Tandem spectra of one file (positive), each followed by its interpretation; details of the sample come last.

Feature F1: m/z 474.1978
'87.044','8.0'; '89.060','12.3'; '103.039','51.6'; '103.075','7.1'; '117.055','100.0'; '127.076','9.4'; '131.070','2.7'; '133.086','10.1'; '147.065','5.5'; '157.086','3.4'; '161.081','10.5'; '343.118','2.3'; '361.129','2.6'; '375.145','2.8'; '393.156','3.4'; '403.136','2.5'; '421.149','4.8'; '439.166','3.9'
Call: Ion formula probably C21H32NO11+. Estimated probability 0.56. RT = 285 s

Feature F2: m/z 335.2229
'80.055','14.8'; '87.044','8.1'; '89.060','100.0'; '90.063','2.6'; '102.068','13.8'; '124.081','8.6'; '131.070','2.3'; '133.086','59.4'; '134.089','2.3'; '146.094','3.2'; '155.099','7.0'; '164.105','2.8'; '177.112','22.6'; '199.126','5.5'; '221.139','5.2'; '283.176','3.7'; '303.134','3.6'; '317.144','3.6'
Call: Ion C20H31O4+, likely [M+H]+ of C20H30O4; structure open. Estimated probability 0.78. RT = 286 s.
Ranked candidates for C20H30O4 [M+H]+: 0.28 Prostaglandin J2, CCCCCC(O)C=CC1C(=O)C=CC1CC=CCCCC(=O)O; 0.72 not listed

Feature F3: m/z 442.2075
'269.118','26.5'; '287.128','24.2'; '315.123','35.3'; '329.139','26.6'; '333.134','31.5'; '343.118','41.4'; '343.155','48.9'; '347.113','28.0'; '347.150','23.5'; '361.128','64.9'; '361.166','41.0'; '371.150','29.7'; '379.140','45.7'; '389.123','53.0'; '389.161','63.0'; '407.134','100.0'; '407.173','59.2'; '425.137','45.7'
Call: Ion C21H32NO9+, likely [M+NH4]+ of C21H28O9; structure open. Estimated probability 0.92. RT = 288 s

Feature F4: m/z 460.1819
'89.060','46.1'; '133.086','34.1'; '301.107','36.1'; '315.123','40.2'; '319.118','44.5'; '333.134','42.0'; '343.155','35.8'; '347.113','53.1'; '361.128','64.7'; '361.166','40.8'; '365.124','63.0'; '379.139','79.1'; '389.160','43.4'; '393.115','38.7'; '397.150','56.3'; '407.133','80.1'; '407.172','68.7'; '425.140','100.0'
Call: Ion C20H30NO11+, likely [M+NH4]+ of C20H26O11; structure open. Estimated probability 0.78. RT = 289 s

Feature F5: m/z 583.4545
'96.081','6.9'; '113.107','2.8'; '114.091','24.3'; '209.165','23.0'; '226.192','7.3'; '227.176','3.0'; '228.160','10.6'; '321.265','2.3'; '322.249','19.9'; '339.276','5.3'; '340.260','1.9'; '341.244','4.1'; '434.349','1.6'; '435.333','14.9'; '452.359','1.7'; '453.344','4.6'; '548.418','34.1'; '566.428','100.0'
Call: Ion C30H59N6O5+, likely [M+NH4]+ of C30H55N5O5; structure open. Estimated probability 0.73. RT = 289 s.
Ranked candidates for C30H55N5O5 [M+NH4]+: 0.49 O=C1CCCCCNC(=O)CCCCCNC(=O)CCCCCNC(=O)CCCCCNC(=O)CCCCCN1; 0.51 not listed

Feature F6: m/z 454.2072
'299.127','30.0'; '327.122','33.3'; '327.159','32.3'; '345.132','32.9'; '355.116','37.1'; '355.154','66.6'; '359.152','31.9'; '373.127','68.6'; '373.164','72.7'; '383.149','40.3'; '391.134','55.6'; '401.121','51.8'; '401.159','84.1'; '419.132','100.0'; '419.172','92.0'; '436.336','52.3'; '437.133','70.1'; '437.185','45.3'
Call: Ion formula probably C22H32NO9+. This ion alone may not settle the call. RT = 290 s

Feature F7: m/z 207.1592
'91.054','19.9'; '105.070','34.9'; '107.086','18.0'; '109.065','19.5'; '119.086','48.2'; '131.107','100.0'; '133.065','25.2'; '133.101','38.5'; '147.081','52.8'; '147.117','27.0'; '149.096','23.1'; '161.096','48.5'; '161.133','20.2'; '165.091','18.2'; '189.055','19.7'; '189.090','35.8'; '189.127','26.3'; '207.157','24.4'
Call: Ion C10H23O4+, likely [M+H]+ of C10H22O4; structure open. RT = 290 s

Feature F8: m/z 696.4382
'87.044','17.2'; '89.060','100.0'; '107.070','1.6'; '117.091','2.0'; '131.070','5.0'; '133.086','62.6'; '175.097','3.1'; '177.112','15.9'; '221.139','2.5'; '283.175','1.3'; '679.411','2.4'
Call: Likely HO-PEG15-OH, OCCOCCOCCOCCOCCOCCOCCOCCOCCOCCOCCOCCOCCOCCOCCO (C30H62O16, [M+NH4]+). Estimated probability 0.89. RT = 293 s.
Ranked candidates for C30H62O16 [M+NH4]+: 0.89 HO-PEG15-OH, OCCOCCOCCOCCOCCOCCOCCOCCOCCOCCOCCOCCOCCOCCOCCO; 0.11 not listed

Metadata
Source given for the study: environmental samples
Mass spectrometer: Q Exactive
Study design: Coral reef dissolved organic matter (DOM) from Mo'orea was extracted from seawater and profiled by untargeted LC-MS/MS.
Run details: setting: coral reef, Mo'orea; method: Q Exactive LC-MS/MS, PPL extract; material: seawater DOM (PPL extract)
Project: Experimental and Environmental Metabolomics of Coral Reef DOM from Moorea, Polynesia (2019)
